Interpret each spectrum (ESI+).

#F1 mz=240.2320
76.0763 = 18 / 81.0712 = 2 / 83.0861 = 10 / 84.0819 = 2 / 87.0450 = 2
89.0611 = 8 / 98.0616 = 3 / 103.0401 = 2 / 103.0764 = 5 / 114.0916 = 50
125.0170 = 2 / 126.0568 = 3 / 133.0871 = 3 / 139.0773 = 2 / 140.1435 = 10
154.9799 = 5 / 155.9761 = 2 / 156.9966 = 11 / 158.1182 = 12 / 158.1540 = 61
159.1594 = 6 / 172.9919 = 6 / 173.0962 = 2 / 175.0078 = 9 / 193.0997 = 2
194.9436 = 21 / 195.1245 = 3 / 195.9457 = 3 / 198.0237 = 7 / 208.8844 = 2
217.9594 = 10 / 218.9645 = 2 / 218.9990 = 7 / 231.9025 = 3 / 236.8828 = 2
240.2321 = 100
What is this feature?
Likely formula C15H29NO ([M+H]+, ion C15H30NO+). (p = 0.83). Observed at 1.1 min.
Peaks: m/z 76.0763 C3H10NO+; m/z 83.0861 C6H11+; m/z 98.0616 C5H8NO+; m/z 114.0916 C6H12NO+; m/z 140.1435 C9H18N+; m/z 158.1540 C9H20NO+ (loss of C6H10); m/z 240.2321 precursor
Chance of each structure for C15H29NO [M+H]+: 1-(dicyclohexylamino)propan-2-ol, CC(O)CN(C1CCCCC1)C1CCCCC1 0.10; none of these 0.90

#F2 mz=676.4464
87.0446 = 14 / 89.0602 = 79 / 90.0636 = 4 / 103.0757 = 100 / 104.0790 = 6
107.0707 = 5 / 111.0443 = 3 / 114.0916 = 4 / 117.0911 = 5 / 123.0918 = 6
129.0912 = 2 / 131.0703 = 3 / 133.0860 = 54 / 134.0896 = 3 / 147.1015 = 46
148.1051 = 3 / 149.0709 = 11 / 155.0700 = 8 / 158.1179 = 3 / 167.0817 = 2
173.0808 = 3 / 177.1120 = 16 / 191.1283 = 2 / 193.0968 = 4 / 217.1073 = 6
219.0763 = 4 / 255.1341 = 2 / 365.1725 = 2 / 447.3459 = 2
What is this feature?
Likely formula C31H62O14 ([M+NH4]+, ion C31H66NO14+). (p = 0.75). Observed at 4.5 min.
Peaks: m/z 87.0446 C4H7O2+; m/z 89.0602 C4H9O2+; m/z 103.0757 C5H11O2+; m/z 107.0707 C4H11O3+; m/z 117.0911 C6H13O2+; m/z 133.0860 C6H13O3+; m/z 147.1015 C7H15O3+; m/z 177.1120 C8H17O4+; m/z 217.1073 C10H17O5+

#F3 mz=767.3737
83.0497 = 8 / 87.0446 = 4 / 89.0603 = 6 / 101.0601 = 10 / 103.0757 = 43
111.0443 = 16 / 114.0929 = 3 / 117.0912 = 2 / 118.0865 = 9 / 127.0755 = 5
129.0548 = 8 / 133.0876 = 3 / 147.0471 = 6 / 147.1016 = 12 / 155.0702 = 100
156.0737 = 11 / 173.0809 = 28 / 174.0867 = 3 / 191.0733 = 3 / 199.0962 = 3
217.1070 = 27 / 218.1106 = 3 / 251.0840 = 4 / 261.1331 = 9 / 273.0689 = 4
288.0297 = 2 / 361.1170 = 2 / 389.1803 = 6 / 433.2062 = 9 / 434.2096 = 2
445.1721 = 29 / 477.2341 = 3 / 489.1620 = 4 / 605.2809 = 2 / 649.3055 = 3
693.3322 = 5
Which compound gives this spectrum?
Fragments with one fitting formula: 118.0865 C5H12NO2+, 89.0603 C4H9O2+. Observed at 5.0 min.

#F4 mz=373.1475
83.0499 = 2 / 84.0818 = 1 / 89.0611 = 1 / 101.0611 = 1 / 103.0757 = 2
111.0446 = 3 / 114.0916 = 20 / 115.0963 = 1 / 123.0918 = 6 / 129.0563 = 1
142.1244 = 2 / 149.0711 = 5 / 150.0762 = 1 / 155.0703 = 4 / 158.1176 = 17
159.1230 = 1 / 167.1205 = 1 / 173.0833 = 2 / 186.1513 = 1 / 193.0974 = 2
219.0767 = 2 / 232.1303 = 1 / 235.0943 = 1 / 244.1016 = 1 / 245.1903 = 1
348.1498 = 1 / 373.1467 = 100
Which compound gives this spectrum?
Fragments with one fitting formula: 142.1244 C8H16NO+, 123.0918 C7H11N2+, 89.0611 C4H9O2+. Candidate ion formulas, none certain: C12H25N2O11+ 0.12; C13H21N6O7+ 0.09. Observed at 2.9 min.

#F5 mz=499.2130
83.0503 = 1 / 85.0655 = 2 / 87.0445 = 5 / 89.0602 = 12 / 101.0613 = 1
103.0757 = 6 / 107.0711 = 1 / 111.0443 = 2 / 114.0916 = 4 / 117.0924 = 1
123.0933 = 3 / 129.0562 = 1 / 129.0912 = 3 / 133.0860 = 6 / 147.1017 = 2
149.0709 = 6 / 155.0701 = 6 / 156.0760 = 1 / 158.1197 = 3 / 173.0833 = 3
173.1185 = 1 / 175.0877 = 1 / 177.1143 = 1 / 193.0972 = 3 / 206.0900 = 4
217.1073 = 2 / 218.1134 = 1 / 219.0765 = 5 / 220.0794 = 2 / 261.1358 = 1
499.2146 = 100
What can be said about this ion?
Likely formula C22H36O11 ([M+Na]+, ion C22H36NaO11+). This ion alone may not settle the call. (p = 0.77). Observed at 4.4 min.
Peaks: m/z 83.0503 C5H7O+; m/z 85.0655 C5H9O+; m/z 87.0445 C4H7O2+; m/z 89.0602 C4H9O2+; m/z 101.0613 C5H9O2+; m/z 103.0757 C5H11O2+; m/z 107.0711 C4H11O3+; m/z 111.0443 C6H7O2+; m/z 117.0924 C6H13O2+; m/z 129.0562 C6H9O3+; m/z 129.0912 C7H13O2+; m/z 133.0860 C6H13O3+; m/z 147.1017 C7H15O3+; m/z 173.1185 C9H17O3+; m/z 261.1358 C12H21O6+; m/z 499.2146 precursor

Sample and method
Species: Homo sapiens
Acquired on: Q Exactive
Preparation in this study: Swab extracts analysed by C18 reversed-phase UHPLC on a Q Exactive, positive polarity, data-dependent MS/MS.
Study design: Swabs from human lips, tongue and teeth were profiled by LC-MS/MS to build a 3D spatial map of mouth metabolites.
Method: C18 RP-UHPLC, Q Exactive, positive mode
Material: mouth swab
Title: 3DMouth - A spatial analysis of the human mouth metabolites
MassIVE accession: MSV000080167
